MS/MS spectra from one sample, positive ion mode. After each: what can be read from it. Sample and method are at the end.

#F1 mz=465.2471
[385.2917, 1000][C20H42NaO5+ (loss of SO3)] [386.2947, 475] [465.2514, 103][precursor] [305.0028, 60] [217.0563, 55] [349.7733, 54] [365.8805, 54] [99.0604, 51]
[385.3586, 47] [462.1620, 47] [291.1408, 46][C11H24NaO7+ (loss of C9H18OS)] [385.1240, 46] [448.1629, 46] [113.0839, 44] [275.2702, 44] [291.1952, 44][C18H27O3+ (loss of C2H15NaO5S)]
[417.2762, 44] [384.7997, 43]
Which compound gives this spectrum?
[M+Na]+ of C20H42O8S; a weak lead is CCCCCCCCCCCCOCCOCCOCCOCCOS(=O)(=O)O or something close to it. Class: Organic sulfuric acids and derivatives. Another ion of the same compound would help confirm this. Elutes at 373 s.

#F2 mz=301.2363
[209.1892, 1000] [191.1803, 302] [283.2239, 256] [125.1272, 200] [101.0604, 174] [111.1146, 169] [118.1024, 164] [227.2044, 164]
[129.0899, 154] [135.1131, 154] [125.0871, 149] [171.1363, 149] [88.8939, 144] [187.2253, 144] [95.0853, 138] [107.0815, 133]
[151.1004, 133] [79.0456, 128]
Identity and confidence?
Tentatively the lipid MG 14:1 (C17H32O4, [M+H]+). Some main peaks are unassigned, so the spectrum may be mixed. Elutes at 366 s.

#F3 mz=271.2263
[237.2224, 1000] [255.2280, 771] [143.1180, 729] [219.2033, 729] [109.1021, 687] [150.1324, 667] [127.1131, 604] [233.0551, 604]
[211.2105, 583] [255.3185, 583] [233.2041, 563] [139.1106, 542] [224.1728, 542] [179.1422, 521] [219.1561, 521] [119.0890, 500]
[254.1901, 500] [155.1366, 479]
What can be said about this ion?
Low-mass fragments fit 109.1021 C8H13+. Elutes at 363 s.

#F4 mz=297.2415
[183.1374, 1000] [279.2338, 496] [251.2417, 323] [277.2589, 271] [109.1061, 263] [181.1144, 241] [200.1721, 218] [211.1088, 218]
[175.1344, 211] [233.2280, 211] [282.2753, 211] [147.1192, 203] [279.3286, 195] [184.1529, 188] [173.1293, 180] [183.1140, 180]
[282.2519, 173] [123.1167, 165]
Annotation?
Ion formula probably C18H33O3+. Elutes at 384 s.

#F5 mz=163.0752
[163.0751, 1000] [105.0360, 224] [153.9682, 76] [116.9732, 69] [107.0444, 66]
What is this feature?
Ion formula probably C10H11O2+. May be an in-source fragment. Elutes at 366 s.

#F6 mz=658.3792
[561.3998, 1000][C28H58NaO9+ (loss of H3NO3S)] [562.4049, 505] [563.3997, 89] [341.2414, 81] [578.3875, 80][C27H57NNaO10+ (loss of CH4O2S)] [638.4277, 65] [215.1215, 60] [577.3584, 60]
[264.1123, 56] [301.2239, 56] [195.1165, 54] [182.2048, 53] [534.3328, 53] [543.3827, 51] [565.4266, 51] [479.3503, 50]
[253.1945, 48] [255.1439, 48]
Annotation?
Ion formula probably C28H61NNaO12S+. Another ion of the same compound would help confirm this. Elutes at 383 s.

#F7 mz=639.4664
[157.1221, 1000][C9H17O2+] [215.1646, 292][C12H23O3+] [117.0921, 255][C6H13O2+] [639.4630, 255][precursor] [233.1784, 208] [99.0810, 186][C6H11O+] [101.0975, 186][C6H13O+] [273.1771, 160]
[637.3940, 157] [214.1526, 141] [273.2029, 120] [149.9885, 113] [158.1286, 113] [183.0847, 113][C6H15O6+] [115.0720, 110] [149.1312, 107][C11H17+]
[175.1353, 107] [305.1419, 104][C17H21O5+]
What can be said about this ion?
Ion formula probably C33H67O11+. Elutes at 373 s.
Chance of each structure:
PPG (11), CC(O)COC(C)COC(C)COC(C)COC(C)COC(C)COC(C)COC(C)COC(C)COC(C)COC(C)CO as [M+H-H2O]+: 0.14
CCC(C)(C)C(=O)OCC(C)OCC(C)OCC(C)OCC(C)OCC(C)OCC(C)OCC(C)OCC(C)OCC(C)O as [M+H]+: 0.04
not listed: 0.82

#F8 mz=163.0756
[163.0736, 1000][precursor] [105.0336, 325][C7H5O+ (loss of C3H6O)] [91.0549, 121][C7H7+ (loss of C3H4O2)]
What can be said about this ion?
Ion formula probably C10H11O2+. Elutes at 367 s.
Chance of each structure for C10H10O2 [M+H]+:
Allyl benzoate, C=CCOC(=O)c1ccccc1: 0.14
not listed: 0.86

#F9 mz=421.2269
[341.2670, 1000][C18H38NaO4+ (loss of SO3)] [421.2278, 516][precursor] [342.2647, 208] [321.1521, 169] [196.1080, 127] [263.2427, 120] [419.1865, 110] [171.0737, 107]
[251.1294, 104][C11H23O4S+ (loss of C7H15NaO3)] [201.1233, 101] [257.0145, 91] [343.2797, 88] [360.1929, 88] [327.3077, 81] [245.1128, 78] [402.2525, 75]
[172.1329, 71] [203.0440, 71]
What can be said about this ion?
Ion C18H38NaO7S+, likely [M+Na]+ of C18H38O7S; structure open. This scan alone may not settle the call. Elutes at 368 s.
Chance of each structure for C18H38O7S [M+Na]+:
2-[2-(2-dodecoxyethoxy)ethoxy]ethyl hydrogen sulfate, CCCCCCCCCCCCOCCOCCOCCOS(=O)(=O)O: 0.33
not listed: 0.67

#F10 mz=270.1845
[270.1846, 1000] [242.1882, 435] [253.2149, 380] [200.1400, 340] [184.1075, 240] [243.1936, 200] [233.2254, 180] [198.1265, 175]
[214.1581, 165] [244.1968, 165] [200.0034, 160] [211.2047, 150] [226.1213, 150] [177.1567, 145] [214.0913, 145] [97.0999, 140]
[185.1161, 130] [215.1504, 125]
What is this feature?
Ion formula probably C18H24NO+. Some main peaks are unassigned, so the spectrum may be mixed. Elutes at 378 s.

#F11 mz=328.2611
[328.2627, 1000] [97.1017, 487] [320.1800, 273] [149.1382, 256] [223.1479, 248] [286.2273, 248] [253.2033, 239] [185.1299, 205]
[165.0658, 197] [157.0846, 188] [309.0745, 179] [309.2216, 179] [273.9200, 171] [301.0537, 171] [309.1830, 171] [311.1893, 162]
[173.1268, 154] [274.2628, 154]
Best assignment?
Low-mass fragments fit 97.1017 C7H13+. Elutes at 389 s.

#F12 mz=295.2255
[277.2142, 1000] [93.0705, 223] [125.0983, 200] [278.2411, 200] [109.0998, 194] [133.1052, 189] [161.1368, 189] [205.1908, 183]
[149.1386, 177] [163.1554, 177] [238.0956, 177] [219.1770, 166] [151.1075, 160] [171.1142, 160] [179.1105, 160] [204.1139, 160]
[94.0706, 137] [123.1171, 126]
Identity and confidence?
Composition C18H31O3+; not identified further. Some main peaks are unassigned, so the spectrum may be mixed. Elutes at 368 s.

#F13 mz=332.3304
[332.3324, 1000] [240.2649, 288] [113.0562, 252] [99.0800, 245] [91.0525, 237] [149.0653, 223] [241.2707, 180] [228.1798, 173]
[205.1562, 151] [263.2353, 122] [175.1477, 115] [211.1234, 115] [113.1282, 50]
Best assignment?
Ion formula probably C23H42N+. Elutes at 379 s.

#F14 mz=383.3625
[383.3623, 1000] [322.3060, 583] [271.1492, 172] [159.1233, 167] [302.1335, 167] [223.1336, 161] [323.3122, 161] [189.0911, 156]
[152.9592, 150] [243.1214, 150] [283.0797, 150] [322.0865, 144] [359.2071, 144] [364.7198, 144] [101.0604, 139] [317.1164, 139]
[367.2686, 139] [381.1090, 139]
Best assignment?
Ion formula probably C23H47N2O2+. This scan alone may not settle the call. Some main peaks are unassigned, so the spectrum may be mixed. Elutes at 366 s.

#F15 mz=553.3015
[473.3467, 1000][C24H50NaO7+ (loss of SO3)] [474.3516, 201] [551.3533, 172] [257.1968, 98] [504.0918, 98] [551.2817, 91] [475.3505, 89] [173.1562, 86]
[175.1510, 84][C10H23S+] [313.0869, 81] [487.3058, 81] [115.1125, 77][C7H15O+] [191.1612, 77] [277.2070, 77] [537.9853, 77] [138.1308, 74]
[473.2442, 74][C20H41O10S+ (loss of C4H9Na)] [545.3176, 74]
What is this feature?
Ion C24H50NaO10S+, likely [M+Na]+ of C24H50O10S; structure open. This scan alone may not settle the call. Elutes at 382 s.
Chance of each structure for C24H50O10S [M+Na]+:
CCCCCCCCCCCCOCCOCCOCCOCCOCCOCCOS(=O)(=O)O: 0.47
not listed: 0.53

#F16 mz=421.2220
[341.2647, 1000][C18H38NaO4+ (loss of SO3)] [342.2665, 162] [421.2248, 136][precursor] [419.1646, 104] [104.1200, 83] [365.2666, 77] [173.1372, 64][C10H21S+] [277.0070, 60]
[320.2832, 60] [161.0807, 59][C7H13O4+] [173.1162, 53][C9H17O3+] [245.1838, 53] [95.0851, 51][C7H11+] [393.1252, 51] [182.1719, 49] [377.1917, 49]
[249.1286, 45][C15H21OS+ (loss of C3H17NaO6)] [307.2111, 45][C15H31O6+ (loss of C3H7NaOS)]
What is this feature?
Ion C18H38NaO7S+, likely [M+Na]+ of C18H38O7S; structure open. Class: Organic sulfuric acids and derivatives. This scan alone may not settle the call. Elutes at 370 s.
Chance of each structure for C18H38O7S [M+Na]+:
2-[2-(2-dodecoxyethoxy)ethoxy]ethyl hydrogen sulfate, CCCCCCCCCCCCOCCOCCOCCOS(=O)(=O)O: 0.37
not listed: 0.63

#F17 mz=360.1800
[163.0754, 1000][C10H11O2+ (loss of C10H15NO3)] [164.0782, 161] [105.0340, 118][C7H5O+] [343.1517, 35]
Best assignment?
Tentatively Di(propylene glycol) dibenzoate, CC(COCC(C)OC(=O)c1ccccc1)OC(=O)c1ccccc1 (C20H22O5, [M+NH4]+). Class: Benzene and substituted derivatives. Elutes at 366 s.
Chance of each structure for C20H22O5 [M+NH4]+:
Di(propylene glycol) dibenzoate, CC(COCC(C)OC(=O)c1ccccc1)OC(=O)c1ccccc1: 0.61
2-(2-benzoyloxypropoxy)propyl benzoate, CC(COC(=O)c1ccccc1)OCC(C)OC(=O)c1ccccc1: 0.14
2-(1-benzoyloxypropan-2-yloxy)propyl benzoate, CC(COC(=O)c1ccccc1)OC(C)COC(=O)c1ccccc1: 0.06
3-(3-benzoyloxypropoxy)propyl benzoate, O=C(OCCCOCCCOC(=O)c1ccccc1)c1ccccc1: 0.04
not listed: 0.15

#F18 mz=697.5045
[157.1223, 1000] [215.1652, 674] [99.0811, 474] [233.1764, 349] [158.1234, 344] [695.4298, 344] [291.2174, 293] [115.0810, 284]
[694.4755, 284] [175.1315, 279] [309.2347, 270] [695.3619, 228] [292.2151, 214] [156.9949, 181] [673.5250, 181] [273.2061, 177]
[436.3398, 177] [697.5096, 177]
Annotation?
Ion formula probably C36H73O12+. This scan alone may not settle the call. Elutes at 389 s.

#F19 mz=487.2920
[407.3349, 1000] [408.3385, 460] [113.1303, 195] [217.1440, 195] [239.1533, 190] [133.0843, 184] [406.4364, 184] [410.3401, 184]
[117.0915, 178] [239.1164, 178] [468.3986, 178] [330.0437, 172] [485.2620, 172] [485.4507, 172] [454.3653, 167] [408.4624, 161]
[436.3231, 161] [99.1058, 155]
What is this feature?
Composition C22H47O9S+; not identified further. This scan alone may not settle the call. Some main peaks are unassigned, so the spectrum may be mixed. Elutes at 379 s.

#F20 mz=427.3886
[324.3237, 1000][C21H42NO+ (loss of C4H9NO2)] [325.3277, 398] [427.3867, 363][precursor] [326.3262, 131] [407.1872, 122] [177.1272, 103][C12H17O+] [380.2470, 103] [375.2295, 91]
[380.7612, 89] [279.2321, 80] [131.0747, 77] [393.4174, 77] [425.2209, 75] [229.0950, 73] [239.1716, 68] [320.1264, 68]
[291.7249, 63] [345.2360, 63]
What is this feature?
Ion formula probably C25H51N2O3+. Elutes at 387 s.
Chance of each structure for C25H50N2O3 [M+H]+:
carboxymethyl-dimethyl-[3-(octadecanoylamino)propyl]azanium, CCCCCCCCCCCCCCCCCC(=O)NCCC[N+](C)(C)CC(=O)[O-]: 0.38
CC(C)CCCCCCCCCCCCCCC(=O)NCCC[N+](C)(C)CC(=O)[O-]: 0.05
not listed: 0.57

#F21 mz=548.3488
[468.3861, 1000] [451.3586, 702][C24H51O7+ (loss of H3NO3S)] [173.0823, 395][C8H13O4+] [545.3429, 386] [283.1764, 324][C12H27O7+] [272.1958, 298] [163.0838, 290] [163.1017, 290]
[203.1388, 290] [166.0883, 281][C6H16NO2S+] [265.1646, 281] [474.8080, 281] [99.0880, 272] [320.2158, 272] [85.0936, 263] [125.1314, 263][C9H17+]
[452.3690, 263] [453.3120, 263]
Annotation?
Ion formula probably C24H54NO10S+. This scan alone may not settle the call. Elutes at 381 s.

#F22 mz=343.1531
[163.0754, 1000][C10H11O2+ (loss of C10H12O3)] [105.0338, 250][C7H5O+] [164.0798, 118] [341.3524, 54] [296.2920, 39]
What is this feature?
Tentatively Di(propylene glycol) dibenzoate, CC(COCC(C)OC(=O)c1ccccc1)OC(=O)c1ccccc1 (C20H22O5, [M+H]+). This scan alone may not settle the call. Elutes at 364 s.
Chance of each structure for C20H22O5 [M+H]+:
Di(propylene glycol) dibenzoate, CC(COCC(C)OC(=O)c1ccccc1)OC(=O)c1ccccc1: 0.67
3-(3-benzoyloxypropoxy)propyl benzoate, O=C(OCCCOCCCOC(=O)c1ccccc1)c1ccccc1: 0.08
2-(2-benzoyloxypropoxy)propyl benzoate, CC(COC(=O)c1ccccc1)OCC(C)OC(=O)c1ccccc1: 0.08
not listed: 0.17

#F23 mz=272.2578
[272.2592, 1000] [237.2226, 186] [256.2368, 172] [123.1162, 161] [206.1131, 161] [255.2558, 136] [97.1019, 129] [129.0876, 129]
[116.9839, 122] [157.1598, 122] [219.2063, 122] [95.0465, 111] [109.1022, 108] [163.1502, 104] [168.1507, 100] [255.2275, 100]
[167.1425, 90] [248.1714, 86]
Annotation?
Composition C16H34NO2+; not identified further. Elutes at 365 s.

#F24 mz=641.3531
[561.3934, 1000][C28H58NaO9+ (loss of SO3)] [562.3997, 295] [639.4095, 265] [563.3995, 121] [111.0849, 81] [349.2141, 73] [515.3298, 73][C24H51O9S+ (loss of C4H7NaO3)] [184.0508, 67]
[433.2043, 67] [157.1238, 65][C9H17O2+] [119.0823, 63] [241.1561, 63] [281.1522, 63] [176.1347, 61] [197.0903, 61] [191.1445, 59]
[253.1620, 59] [347.2444, 59]
What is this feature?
Ion C28H58NaO12S+, likely [M+Na]+ of C28H58O12S; structure open. Another ion of the same compound would help confirm this. Elutes at 384 s.

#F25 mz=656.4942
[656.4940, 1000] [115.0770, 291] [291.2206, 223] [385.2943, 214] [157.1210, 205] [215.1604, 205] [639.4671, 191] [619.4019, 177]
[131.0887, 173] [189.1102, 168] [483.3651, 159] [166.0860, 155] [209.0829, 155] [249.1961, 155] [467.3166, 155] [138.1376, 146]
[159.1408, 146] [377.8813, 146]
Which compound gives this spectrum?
Composition C33H70NO11+; not identified further. This scan alone may not settle the call. Elutes at 373 s.

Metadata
Acquired on: maXis
Run details: method: reverse phase C18, positive ESI, Maxis Impact II; run type: pooled QC
Title: Lululemon clothes study
Accession: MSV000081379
